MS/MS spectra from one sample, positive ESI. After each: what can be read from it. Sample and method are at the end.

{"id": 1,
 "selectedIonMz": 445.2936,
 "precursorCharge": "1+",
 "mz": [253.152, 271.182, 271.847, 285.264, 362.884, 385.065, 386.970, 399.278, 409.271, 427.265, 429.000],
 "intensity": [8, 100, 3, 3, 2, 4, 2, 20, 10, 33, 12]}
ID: Composition C27H41O5+; not identified further. This scan alone may not settle the call. Some main peaks are unassigned, so the spectrum may be mixed. Retention 222 s.

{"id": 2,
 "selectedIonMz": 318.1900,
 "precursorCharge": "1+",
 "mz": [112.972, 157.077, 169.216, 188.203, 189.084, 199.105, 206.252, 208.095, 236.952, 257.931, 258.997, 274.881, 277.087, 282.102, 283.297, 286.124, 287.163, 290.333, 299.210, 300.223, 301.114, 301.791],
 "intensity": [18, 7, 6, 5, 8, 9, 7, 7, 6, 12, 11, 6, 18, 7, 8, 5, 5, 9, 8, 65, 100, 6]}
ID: Tentative composition C15H28NO6+. This scan alone may not settle the call. Some main peaks are unassigned, so the spectrum may be mixed. Retention 231 s.

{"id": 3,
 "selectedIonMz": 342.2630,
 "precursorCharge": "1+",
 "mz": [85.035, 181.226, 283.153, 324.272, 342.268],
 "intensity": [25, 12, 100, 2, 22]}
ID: Composition C19H36NO4+; not identified further. This scan alone may not settle the call. Some main peaks are unassigned, so the spectrum may be mixed. Retention 234 s.

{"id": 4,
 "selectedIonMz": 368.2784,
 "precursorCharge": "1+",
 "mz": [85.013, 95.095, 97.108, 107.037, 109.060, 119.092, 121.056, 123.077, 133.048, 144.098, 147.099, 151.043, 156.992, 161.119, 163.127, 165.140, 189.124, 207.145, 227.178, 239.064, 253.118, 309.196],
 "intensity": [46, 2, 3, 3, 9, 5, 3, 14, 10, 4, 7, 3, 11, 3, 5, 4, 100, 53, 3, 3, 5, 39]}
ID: Tentative composition C21H38NO4+. This scan alone may not settle the call. Some main peaks are unassigned, so the spectrum may be mixed. Retention 239 s.

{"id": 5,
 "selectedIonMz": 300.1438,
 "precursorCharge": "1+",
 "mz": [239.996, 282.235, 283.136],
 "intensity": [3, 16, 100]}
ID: Tentative composition C14H22NO6+. This scan alone may not settle the call. Some main peaks are unassigned, so the spectrum may be mixed. Retention 242 s.

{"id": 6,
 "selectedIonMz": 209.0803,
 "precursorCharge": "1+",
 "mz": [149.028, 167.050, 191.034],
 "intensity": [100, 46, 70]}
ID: Tentative composition C11H13O4+. This scan alone may not settle the call. Some main peaks are unassigned, so the spectrum may be mixed. Retention 244 s.

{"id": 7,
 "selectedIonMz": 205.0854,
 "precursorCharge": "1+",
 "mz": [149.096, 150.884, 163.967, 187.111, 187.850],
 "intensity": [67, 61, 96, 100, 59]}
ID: Tentative composition C12H13O3+. This scan alone may not settle the call. Retention 257 s.

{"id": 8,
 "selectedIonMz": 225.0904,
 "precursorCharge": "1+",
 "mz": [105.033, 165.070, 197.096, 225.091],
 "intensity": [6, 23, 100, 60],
 "annotation": ["C7H5O+", "C13H9+ loss of C2H4O2", "C14H13O+ loss of CO", "precursor"]}
ID: [M+H-H2O]+ of C15H14O3; best candidate, uncertain: methyl 2-hydroxy-2,2-diphenylacetate, COC(=O)C(O)(c1ccccc1)c1ccccc1. Retention 261 s.
Possible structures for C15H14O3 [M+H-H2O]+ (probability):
  methyl 2-hydroxy-2,2-diphenylacetate, COC(=O)C(O)(c1ccccc1)c1ccccc1, p=69%
  not listed, p=31%

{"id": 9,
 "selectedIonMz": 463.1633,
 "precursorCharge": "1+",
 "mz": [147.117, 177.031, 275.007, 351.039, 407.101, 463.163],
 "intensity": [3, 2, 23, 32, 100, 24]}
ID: Precursor loses C4H8 to 407.101. Ranked ion formulas (unconfirmed): C20H33O8P2+ (100% of fragment height). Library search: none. Retention 263 s.

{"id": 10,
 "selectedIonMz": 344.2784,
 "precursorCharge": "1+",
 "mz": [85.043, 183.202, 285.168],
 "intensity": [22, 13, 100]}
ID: Tentative composition C19H38NO4+. This scan alone may not settle the call. Some main peaks are unassigned, so the spectrum may be mixed. Retention 266 s.

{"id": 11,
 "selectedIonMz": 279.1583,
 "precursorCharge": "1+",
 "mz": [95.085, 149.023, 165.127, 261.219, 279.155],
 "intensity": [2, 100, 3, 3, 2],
 "annotation": ["", "C8H5O3+", "", "", ""]}
ID: Likely formula C16H22O4 ([M+H]+, ion C16H23O4+). Retention 269 s.
Possible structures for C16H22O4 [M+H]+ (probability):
  Dibutyl phthalate, CCCCOC(=O)c1ccccc1C(=O)OCCCC, p=32%
  Diisobutyl phthalate, CC(C)COC(=O)c1ccccc1C(=O)OCC(C)C, p=11%
  Octyl hydrogen phthalate, CCCCCCCCOC(=O)c1ccccc1C(=O)O, p=7%
  not listed, p=50%

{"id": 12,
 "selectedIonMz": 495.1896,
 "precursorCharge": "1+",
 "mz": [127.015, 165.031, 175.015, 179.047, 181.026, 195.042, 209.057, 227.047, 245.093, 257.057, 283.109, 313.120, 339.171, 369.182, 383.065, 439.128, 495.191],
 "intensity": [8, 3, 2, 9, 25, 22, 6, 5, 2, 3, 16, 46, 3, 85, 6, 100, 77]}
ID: Precursor loses C4H8 to 439.128. Ranked ion formulas (unconfirmed): C21H37O9P2+ (100% of fragment height). If right, neutral C21H36O9P2, [M+H]+. If C21H37O9P2+: assigned ions: 439.128 C17H29O9P2+, 383.065 C13H21O9P2+, 369.182 C19H30O5P+, 313.120 C15H22O5P+, 283.109 C14H20O4P+, 227.047 C10H12O4P+, 209.057 C7H14O5P+, 195.042 C6H12O5P+, 181.026 C5H10O5P+, 179.047 C6H12O4P+, 127.015 C2H8O4P+. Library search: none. Retention 270 s.

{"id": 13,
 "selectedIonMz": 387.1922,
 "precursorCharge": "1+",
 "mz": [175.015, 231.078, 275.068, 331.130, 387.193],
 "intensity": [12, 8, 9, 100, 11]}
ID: Precursor loses C4H8 to 331.130. Ranked ion formulas (unconfirmed): C19H32O6P+ (100% of fragment height). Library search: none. Retention 274 s.

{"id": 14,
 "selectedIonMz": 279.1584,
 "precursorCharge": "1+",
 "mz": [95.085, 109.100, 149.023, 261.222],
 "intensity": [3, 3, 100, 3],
 "annotation": ["", "", "C8H5O3+", ""]}
ID: [M+H]+ of C16H22O4; a weak lead is Dibutyl phthalate, CCCCOC(=O)c1ccccc1C(=O)OCCCC or something close to it. Retention 290 s.
Possible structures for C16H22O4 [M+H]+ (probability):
  Dibutyl phthalate, CCCCOC(=O)c1ccccc1C(=O)OCCCC, p=52%
  Diisobutyl phthalate, CC(C)COC(=O)c1ccccc1C(=O)OCC(C)C, p=7%
  MEHP, CCCCC(CC)COC(=O)c1ccccc1C(=O)O, p=5%
  not listed, p=36%

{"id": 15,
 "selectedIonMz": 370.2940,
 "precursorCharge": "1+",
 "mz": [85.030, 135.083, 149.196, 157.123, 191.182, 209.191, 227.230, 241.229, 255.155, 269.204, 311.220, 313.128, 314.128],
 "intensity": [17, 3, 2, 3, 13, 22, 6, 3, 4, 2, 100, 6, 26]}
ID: Composition C21H40NO4+; not identified further. Retention 295 s.

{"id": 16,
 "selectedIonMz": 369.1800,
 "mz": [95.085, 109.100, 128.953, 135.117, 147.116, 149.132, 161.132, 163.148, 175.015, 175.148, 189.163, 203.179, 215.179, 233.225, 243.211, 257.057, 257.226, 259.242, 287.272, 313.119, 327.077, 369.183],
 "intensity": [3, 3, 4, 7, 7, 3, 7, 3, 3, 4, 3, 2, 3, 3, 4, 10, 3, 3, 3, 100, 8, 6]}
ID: Tentative composition C21H25N2O4+. This scan alone may not settle the call. Retention 295 s.

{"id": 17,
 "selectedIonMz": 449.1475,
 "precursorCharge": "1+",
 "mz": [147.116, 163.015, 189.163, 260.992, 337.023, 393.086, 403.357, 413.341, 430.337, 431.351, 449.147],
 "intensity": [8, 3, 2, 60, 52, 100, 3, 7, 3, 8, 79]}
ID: Precursor loses C4H8 to 393.086. Low-mass fragments fit 147.116 C11H15+. Ranked ion formulas (unconfirmed): C20H25N4O6S+ (69% of fragment height); C19H31O8P2+ (72% of fragment height). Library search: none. Retention 298 s.

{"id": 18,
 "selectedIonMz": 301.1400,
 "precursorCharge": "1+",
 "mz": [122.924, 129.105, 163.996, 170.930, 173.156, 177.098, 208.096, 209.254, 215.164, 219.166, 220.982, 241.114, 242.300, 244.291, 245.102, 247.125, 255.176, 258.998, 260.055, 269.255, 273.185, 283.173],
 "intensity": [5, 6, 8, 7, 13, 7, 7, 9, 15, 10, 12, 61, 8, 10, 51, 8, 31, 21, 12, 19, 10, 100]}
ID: Composition C16H22NaO4+; not identified further. Another ion of the same compound would help confirm this. Retention 306 s.

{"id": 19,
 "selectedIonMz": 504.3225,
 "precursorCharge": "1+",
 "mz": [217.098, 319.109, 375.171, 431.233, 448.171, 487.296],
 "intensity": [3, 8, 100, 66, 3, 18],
 "annotation": ["", "C17H20O4P+", "C21H28O4P+", "C25H36O4P+ loss of C4H11N", "", "C29H44O4P+ loss of NH3"]}
ID: Tentative composition C29H47NO4P+. Retention 313 s.
Possible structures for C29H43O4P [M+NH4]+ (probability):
  CC(C)(C)c1cc2c(c(C(C)(C)C)c1)OP(=O)(O)Oc1c(cc(C(C)(C)C)cc1C(C)(C)C)C2, p=47%
  not listed, p=53%

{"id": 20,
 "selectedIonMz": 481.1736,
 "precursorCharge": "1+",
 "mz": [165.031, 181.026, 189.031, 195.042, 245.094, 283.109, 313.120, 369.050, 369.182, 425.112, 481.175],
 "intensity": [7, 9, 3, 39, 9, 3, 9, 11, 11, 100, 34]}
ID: Precursor loses C4H8 to 425.112. Ranked ion formulas (unconfirmed): C20H35O9P2+ (100% of fragment height); C25H31NaO6P+ (100% of fragment height). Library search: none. Retention 314 s.

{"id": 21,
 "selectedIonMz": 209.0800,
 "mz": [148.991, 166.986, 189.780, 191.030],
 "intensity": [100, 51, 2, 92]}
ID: Tentative composition C11H13O4+. Some main peaks are unassigned, so the spectrum may be mixed. Retention 316 s.

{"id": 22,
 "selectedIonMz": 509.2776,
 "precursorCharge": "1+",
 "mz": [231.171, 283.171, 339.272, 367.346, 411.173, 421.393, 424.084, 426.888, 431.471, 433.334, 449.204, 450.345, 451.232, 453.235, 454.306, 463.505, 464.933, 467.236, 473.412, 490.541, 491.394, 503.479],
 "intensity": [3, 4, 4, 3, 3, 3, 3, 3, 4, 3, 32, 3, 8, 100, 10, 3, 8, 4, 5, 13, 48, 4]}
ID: Composition C29H43NaO4P+; not identified further. Another ion of the same compound would help confirm this. Retention 327 s.

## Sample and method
Organism or sample type: Homo sapiens
Instrument: LTQ Velos ETD
Run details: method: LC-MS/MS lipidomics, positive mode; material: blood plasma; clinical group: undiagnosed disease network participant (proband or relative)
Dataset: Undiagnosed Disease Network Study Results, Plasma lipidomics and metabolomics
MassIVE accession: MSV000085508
